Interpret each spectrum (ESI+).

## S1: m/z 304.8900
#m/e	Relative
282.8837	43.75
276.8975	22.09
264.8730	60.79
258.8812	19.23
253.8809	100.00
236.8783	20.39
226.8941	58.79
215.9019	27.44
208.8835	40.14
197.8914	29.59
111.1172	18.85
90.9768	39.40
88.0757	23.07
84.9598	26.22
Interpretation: Likely inorganic or metal-containing ion. RT = 0.1 min

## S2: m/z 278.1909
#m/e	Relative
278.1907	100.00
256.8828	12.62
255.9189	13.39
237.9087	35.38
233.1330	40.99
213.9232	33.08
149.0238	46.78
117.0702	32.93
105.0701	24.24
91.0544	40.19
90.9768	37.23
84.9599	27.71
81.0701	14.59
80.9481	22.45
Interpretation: The ion is C20H24N+. RT = 0.2 min

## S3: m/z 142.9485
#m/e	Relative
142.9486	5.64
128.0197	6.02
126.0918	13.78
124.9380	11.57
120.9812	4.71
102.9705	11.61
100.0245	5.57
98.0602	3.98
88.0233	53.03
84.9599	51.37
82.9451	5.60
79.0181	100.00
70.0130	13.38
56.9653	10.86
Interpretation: Mass differences fit H2O to 124.9380. RT = 0.3 min

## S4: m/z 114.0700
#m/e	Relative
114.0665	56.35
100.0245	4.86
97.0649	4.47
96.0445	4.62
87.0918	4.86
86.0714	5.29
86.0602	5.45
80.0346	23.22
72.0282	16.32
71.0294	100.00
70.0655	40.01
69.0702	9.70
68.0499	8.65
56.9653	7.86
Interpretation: Unknown. RT = 0.7 min

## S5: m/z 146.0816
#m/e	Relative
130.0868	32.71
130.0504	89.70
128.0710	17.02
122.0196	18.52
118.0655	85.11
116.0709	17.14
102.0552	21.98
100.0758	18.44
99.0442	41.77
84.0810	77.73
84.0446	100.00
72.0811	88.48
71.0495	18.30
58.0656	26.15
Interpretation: C6H12NO3+; most likely C6H11NO3 as [M+H]+. No structure assigned. RT = 1.2 min.
Peaks: m/z 130.0504 C5H8NO3+; m/z 128.0710 C6H10NO2+; m/z 116.0709 C5H10NO2+; m/z 102.0552 C4H8NO2+; m/z 100.0758 C5H10NO+; m/z 99.0442 C5H7O2+; m/z 84.0810 C5H10N+; m/z 84.0446 C4H6NO+; m/z 72.0811 C4H10N+; m/z 71.0495 C4H7O+; m/z 58.0656 C3H8N+

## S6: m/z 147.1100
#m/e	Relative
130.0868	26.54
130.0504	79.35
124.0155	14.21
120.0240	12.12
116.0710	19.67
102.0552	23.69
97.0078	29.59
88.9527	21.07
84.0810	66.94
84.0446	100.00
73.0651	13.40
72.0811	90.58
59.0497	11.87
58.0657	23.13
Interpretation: Unassigned. RT = 1.4 min

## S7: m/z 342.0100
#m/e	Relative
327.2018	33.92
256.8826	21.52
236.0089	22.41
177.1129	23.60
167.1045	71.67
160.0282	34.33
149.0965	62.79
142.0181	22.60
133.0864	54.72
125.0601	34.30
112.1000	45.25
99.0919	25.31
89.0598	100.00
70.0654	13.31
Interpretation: Small ions: 133.0864 C6H13O3+, 99.0919 C5H11N2+, 89.0598 C4H9O2+, 70.0654 C4H8N+. Possible markers: 133.0864 (polyethylene glycol unit), 89.0598 (polyethylene glycol unit). RT = 1.8 min

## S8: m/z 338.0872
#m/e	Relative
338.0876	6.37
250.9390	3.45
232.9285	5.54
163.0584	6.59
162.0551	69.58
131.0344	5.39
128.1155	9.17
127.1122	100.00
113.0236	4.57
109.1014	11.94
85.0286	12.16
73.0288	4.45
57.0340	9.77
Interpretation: Ion formula probably C15H16NO8+. RT = 1.8 min

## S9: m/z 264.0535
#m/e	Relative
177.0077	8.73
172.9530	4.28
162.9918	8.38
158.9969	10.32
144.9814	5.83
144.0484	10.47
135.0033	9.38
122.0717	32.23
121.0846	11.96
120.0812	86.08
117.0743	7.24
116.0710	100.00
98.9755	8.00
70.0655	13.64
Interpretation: Tentative formulas, best first: C12H11ClN3O2+ 0.66. The first would be C12H10ClN3O2 as [M+H]+. Under C12H11ClN3O2+: main product ions: 158.9969 C5H4ClN2O2+, 122.0717 C6H8N3+, 120.0812 C8H10N+, 98.9755 C3ClN2+, 70.0655 C4H8N+. RT = 1.9 min

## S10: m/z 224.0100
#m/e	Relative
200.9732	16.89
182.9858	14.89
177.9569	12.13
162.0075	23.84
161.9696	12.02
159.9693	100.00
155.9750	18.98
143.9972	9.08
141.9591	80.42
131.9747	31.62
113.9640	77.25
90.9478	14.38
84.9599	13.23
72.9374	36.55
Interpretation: Likely inorganic or metal-containing ion. RT = 1.9 min

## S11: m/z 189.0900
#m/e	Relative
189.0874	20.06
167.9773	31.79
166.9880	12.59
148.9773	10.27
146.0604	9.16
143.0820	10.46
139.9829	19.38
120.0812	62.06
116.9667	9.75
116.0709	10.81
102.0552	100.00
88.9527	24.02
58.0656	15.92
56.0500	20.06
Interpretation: Small ions: 120.0812 C8H10N+, 58.0656 C3H8N+, 56.0500 C3H6N+. Possible markers: 120.0812 (phenylalanine immonium). RT = 2.3 min

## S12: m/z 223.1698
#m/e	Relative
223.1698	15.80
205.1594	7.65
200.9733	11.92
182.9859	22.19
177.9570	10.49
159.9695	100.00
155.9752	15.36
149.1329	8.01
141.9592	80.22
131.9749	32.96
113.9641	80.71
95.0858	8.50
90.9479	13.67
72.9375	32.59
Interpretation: The ion is C14H23O2+. Another ion of the same compound would help confirm this. Some main peaks are unassigned, so the spectrum may be mixed. RT = 3.2 min

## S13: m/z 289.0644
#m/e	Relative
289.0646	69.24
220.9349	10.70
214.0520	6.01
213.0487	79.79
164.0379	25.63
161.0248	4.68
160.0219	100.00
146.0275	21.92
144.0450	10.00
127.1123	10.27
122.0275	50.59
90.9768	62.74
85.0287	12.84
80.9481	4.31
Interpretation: Ion formula probably C14H13N2O3S+. RT = 3.4 min.
Peaks: m/z 289.0646 precursor; m/z 213.0487 C12H9N2S+; m/z 160.0219 C9H6NS+; m/z 146.0275 C5H8NO2S+; m/z 144.0450 C9H6NO+; m/z 85.0287 C4H5O2+

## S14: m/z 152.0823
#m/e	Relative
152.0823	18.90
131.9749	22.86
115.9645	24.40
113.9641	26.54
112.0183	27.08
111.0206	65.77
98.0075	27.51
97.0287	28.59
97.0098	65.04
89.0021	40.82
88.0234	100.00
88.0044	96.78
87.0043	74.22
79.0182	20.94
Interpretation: Ion formula probably C7H10N3O+. This spectrum alone may not be enough to confirm it. Some main peaks are unassigned, so the spectrum may be mixed. RT = 3.5 min

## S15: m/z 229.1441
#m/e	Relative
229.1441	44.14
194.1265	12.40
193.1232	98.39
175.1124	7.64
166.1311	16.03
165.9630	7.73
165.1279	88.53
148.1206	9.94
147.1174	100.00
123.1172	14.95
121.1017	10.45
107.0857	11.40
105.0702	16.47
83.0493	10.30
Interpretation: A weak lead: FA 12:2;O2, C12H20O4, [M+H]+. RT = 3.5 min.
Peaks: m/z 229.1441 precursor; m/z 193.1232 C12H17O2+; m/z 175.1124 C12H15O+; m/z 165.1279 C11H17O+; m/z 147.1174 C11H15+; m/z 123.1172 C9H15+; m/z 121.1017 C9H13+; m/z 107.0857 C8H11+; m/z 105.0702 C8H9+; m/z 83.0493 C5H7O+

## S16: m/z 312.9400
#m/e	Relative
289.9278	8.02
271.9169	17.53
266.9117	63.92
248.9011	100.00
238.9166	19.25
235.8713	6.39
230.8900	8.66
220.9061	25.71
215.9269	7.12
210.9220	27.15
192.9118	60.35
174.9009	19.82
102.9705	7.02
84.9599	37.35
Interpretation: Likely inorganic or metal-containing ion. RT = 4.0 min

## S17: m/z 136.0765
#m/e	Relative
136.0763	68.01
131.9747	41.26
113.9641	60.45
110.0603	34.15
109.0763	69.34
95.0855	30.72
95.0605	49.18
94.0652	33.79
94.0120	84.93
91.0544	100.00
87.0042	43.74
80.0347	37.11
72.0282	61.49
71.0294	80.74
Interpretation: Ion formula probably C8H10NO+. RT = 4.2 min

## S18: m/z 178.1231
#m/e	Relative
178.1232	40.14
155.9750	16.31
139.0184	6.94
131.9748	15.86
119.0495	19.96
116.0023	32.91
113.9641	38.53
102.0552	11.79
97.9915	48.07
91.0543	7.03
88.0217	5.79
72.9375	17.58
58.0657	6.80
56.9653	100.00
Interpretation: Ion formula probably C11H16NO+. This spectrum alone may not be enough to confirm it. Some main peaks are unassigned, so the spectrum may be mixed. RT = 4.6 min

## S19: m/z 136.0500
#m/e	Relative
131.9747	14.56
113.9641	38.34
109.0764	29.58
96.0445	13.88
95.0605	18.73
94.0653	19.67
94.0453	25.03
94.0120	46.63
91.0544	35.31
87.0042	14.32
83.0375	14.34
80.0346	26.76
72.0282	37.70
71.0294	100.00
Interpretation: Unassigned. RT = 4.6 min

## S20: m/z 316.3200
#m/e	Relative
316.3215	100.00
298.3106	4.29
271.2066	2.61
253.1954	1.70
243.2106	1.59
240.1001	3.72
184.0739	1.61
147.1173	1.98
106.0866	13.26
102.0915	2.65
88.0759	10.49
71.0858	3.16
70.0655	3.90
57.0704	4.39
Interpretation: Ion formula probably C19H42NO2+. RT = 5.0 min.
Structure candidates for C19H41NO2 [M+H]+, most likely first: 2-[2-hydroxyethyl(pentadecyl)amino]ethanol, CCCCCCCCCCCCCCCN(CCO)CCO: 0.40; none of these: 0.60
Peaks: m/z 316.3215 precursor; m/z 298.3106 C19H40NO+; m/z 106.0866 C4H12NO2+; m/z 102.0915 C5H12NO+; m/z 88.0759 C4H10NO+; m/z 71.0858 C5H11+; m/z 70.0655 C4H8N+; m/z 57.0704 C4H9+

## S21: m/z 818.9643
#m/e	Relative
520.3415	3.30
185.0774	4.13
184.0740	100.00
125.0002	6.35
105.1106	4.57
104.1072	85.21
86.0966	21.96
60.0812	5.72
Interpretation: Small ions: 104.1072 C5H14NO+, 86.0966 C5H12N+, 60.0812 C3H10N+. Possible markers: 104.1072 (choline). RT = 5.0 min

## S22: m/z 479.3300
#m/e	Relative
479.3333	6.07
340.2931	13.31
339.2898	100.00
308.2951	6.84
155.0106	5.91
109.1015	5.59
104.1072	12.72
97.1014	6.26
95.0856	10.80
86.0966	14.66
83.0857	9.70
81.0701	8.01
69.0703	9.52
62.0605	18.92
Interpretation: Small ions: 109.1015 C8H13+, 104.1072 C5H14NO+, 97.1014 C7H13+, 95.0856 C7H11+, 86.0966 C5H12N+, 83.0857 C6H11+, 81.0701 C6H9+, 69.0703 C5H9+, 62.0605 C2H8NO+. RT = 5.1 min

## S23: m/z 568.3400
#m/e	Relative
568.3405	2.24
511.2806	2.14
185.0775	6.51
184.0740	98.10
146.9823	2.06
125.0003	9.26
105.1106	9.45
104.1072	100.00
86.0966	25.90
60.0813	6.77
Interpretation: A weak lead: LPC 22:6, C30H50NO7P, [M+H]+. RT = 5.3 min.
Peaks: m/z 568.3405 precursor; m/z 184.0740 C5H15NO4P+; m/z 125.0003 C2H6O4P+; m/z 104.1072 C5H14NO+; m/z 86.0966 C5H12N+; m/z 60.0813 C3H10N+

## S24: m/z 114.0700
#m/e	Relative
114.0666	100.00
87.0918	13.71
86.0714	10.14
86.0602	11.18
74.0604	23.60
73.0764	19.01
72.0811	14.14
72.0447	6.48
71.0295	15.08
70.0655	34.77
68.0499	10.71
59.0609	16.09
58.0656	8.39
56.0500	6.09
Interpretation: Unknown. RT = 5.3 min

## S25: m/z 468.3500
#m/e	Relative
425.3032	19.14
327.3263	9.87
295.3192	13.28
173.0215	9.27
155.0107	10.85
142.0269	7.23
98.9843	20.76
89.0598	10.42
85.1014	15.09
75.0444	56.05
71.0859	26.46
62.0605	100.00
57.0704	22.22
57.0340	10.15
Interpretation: Small ions: 89.0598 C4H9O2+, 85.1014 C6H13+, 75.0444 C3H7O2+, 71.0859 C5H11+, 62.0605 C2H8NO+, 57.0704 C4H9+, 57.0340 C3H5O+. Tentative formulas, best first: C27H50NO3S+ 0.14; C30H46NO3+ 0.09. RT = 5.4 min

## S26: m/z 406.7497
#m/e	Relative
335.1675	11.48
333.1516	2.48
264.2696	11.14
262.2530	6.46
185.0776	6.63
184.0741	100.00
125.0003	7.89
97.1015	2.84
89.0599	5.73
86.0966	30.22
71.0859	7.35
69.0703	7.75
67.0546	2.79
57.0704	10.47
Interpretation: Small ions: 89.0599 C4H9O2+, 86.0966 C5H12N+, 71.0859 C5H11+, 69.0703 C5H9+, 57.0704 C4H9+. RT = 5.5 min

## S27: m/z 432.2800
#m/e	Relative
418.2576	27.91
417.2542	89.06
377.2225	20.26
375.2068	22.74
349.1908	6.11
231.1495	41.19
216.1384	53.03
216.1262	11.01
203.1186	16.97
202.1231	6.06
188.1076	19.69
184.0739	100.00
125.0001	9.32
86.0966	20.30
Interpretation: Small ions: 86.0966 C5H12N+. RT = 5.8 min

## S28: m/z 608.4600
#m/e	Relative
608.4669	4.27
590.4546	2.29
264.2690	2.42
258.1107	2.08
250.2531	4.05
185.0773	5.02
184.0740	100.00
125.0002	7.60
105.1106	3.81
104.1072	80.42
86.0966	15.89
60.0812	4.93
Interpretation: Small ions: 104.1072 C5H14NO+, 86.0966 C5H12N+. Possible markers: 104.1072 (choline). RT = 5.9 min

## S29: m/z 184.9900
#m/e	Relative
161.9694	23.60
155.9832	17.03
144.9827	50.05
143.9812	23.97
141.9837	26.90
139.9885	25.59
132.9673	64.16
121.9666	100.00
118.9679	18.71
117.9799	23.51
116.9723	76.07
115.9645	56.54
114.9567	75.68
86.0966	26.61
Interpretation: Likely inorganic or metal-containing ion. RT = 5.9 min

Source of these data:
Sample origin: Mus musculus
Acquired on: Q Exactive
Preparation in this study: Blood plasma untargeted LC-MS/MS on a Q Exactive.
Time: 10 weeks
Material: blood plasma
Study: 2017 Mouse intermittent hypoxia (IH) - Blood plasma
